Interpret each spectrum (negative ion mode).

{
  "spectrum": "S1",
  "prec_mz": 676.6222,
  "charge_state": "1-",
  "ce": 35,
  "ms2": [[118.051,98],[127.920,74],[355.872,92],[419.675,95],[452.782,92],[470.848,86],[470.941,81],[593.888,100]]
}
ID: Likely inorganic or metal-containing ion. Estimated probability 0.65. Observed at 9.9 min.

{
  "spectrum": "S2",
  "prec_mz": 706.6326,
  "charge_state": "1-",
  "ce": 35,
  "ms2": [[94.953,4],[105.124,4],[130.856,4],[138.932,4],[144.052,3],[251.238,5,"C17H31O-"],[390.375,31,"C26H48NO-"],[406.370,6,"C26H48NO2-"],[660.632,100,"C43H82NO3- (loss of CH2O2)"]]
}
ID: Tentatively the lipid Cer 43:2;O2 (C43H83NO3, [M+HCOO]-). Estimated probability 0.65. Observed at 10.0 min.

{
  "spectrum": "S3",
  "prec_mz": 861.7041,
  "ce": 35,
  "ms2": [[90.068,9],[108.923,12],[243.215,19],[340.370,21],[474.027,21],[495.297,21],[801.679,100,"C46H94N2O6P- (loss of C2H4O2)"]]
}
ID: Tentatively the lipid PE-Cer 44:0;O2 (C46H95N2O6P, [M+CH3COO]-). Estimated probability 0.55. Observed at 10.0 min.

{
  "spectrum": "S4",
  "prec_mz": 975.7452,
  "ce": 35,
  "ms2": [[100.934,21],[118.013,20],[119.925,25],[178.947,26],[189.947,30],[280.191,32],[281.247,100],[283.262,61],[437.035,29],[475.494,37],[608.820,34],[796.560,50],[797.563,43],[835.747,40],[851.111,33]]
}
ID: Ion formula probably C65H99O6-. A better scan would help confirm this. Some main peaks are unassigned, so the spectrum may be mixed. Observed at 10.0 min.

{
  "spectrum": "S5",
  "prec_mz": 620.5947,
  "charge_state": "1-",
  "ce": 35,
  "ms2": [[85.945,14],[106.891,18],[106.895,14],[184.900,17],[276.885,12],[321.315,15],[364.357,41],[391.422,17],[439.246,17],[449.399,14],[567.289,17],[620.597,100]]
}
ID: Ion formula probably C40H78NO3-. A better scan would help confirm this. Observed at 9.9 min.

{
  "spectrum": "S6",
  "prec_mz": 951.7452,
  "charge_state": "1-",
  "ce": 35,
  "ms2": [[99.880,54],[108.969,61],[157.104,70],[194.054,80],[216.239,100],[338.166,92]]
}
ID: Ion formula probably C63H99O6-. A better scan would help confirm this. Some main peaks are unassigned, so the spectrum may be mixed. Observed at 9.9 min.

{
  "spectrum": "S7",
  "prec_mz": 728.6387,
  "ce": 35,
  "ms2": [[106.931,7],[172.176,8],[230.148,8],[255.233,9,"C16H31O2-"],[360.330,10],[383.355,10],[426.399,10],[462.659,9],[516.077,9],[682.638,100,"C42H84NO5- (loss of CH2O2)"]]
}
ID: Probably Cer 42:0;O4, C42H85NO5, as [M+HCOO]-. A better scan would help confirm this. Estimated probability 0.70. Observed at 10.0 min.

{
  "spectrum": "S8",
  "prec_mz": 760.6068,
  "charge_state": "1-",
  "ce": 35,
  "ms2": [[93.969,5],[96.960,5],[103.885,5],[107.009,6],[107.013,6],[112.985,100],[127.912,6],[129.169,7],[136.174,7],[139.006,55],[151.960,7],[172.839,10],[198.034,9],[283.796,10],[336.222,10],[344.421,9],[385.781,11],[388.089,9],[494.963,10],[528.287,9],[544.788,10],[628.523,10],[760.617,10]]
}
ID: Composition C44H83NNaO7-; not identified further. This ion alone may not settle the call. Observed at 9.9 min.

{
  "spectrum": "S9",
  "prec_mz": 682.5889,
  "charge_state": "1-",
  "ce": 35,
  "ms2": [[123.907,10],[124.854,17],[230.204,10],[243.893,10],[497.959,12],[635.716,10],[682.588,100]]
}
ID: Likely inorganic or metal-containing ion. Estimated probability 0.65. Observed at 9.9 min.

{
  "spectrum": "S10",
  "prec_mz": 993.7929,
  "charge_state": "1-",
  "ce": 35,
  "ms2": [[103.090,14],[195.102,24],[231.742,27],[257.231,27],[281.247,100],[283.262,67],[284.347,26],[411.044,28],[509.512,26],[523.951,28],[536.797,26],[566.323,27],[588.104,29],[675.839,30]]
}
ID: Ion formula probably C66H105O6-. A better scan would help confirm this. Observed at 10.0 min.

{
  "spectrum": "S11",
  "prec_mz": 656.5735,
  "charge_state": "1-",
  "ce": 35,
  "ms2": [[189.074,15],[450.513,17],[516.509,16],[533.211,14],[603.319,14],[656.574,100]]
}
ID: Ion formula probably C40H79ClNO3-. This ion alone may not settle the call. Observed at 9.9 min.

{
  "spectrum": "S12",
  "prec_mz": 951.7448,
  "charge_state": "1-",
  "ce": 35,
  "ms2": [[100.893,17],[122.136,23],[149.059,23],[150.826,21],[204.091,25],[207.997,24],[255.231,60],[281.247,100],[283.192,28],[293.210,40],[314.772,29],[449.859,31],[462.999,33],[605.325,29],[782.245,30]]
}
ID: Ion formula probably C63H99O6-. A better scan would help confirm this. Some main peaks are unassigned, so the spectrum may be mixed. Observed at 10.0 min.

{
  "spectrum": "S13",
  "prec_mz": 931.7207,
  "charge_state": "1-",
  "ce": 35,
  "ms2": [[142.087,15],[253.216,46,"C16H29O2-"],[278.078,19],[279.230,32,"C18H31O2-"],[281.247,83,"C18H33O2-"],[293.210,68,"C18H29O3-"],[590.121,21],[600.733,22],[709.807,21],[777.547,32,"C45H77O10-"],[795.561,100]]
}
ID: Ion formula probably C56H99O10-. Estimated probability 0.75. Observed at 10.0 min.

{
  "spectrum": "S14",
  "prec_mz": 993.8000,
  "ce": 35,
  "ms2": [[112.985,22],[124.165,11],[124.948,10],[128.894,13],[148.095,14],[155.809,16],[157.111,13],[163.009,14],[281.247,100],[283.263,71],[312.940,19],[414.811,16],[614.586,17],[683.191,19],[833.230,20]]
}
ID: Ion formula probably C66H105O6-. A better scan would help confirm this. The spectrum may be mixed. Observed at 9.9 min.

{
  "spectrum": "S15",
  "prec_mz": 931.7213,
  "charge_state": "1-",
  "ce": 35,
  "ms2": [[107.005,8],[122.010,9],[143.057,9],[253.216,20,"C16H29O2-"],[281.247,43,"C18H33O2-"],[293.210,24,"C18H29O3-"],[449.286,12],[777.550,53,"C45H77O10-"],[794.560,17],[795.560,100],[867.596,36]]
}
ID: Ion formula probably C56H99O10-. Estimated probability 0.75. Observed at 9.9 min.

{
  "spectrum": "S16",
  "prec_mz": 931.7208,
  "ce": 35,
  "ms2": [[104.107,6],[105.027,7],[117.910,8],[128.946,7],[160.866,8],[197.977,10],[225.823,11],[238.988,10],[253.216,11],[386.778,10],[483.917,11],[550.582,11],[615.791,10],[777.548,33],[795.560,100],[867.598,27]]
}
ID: Ion formula probably C56H99O10-. A better scan would help confirm this. Some main peaks are unassigned, so the spectrum may be mixed. Observed at 9.9 min.

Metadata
Organism or sample type: Homo sapiens
Mass spectrometer: Obitrap ID-X Tribrid
Run details: decomposition stage: Fresh; method: HILIC, negative ESI, metabolomics; clinical group: deceased body donor; material: tibial bone; time: 2-10 days (fresh, pre-placement)
Title: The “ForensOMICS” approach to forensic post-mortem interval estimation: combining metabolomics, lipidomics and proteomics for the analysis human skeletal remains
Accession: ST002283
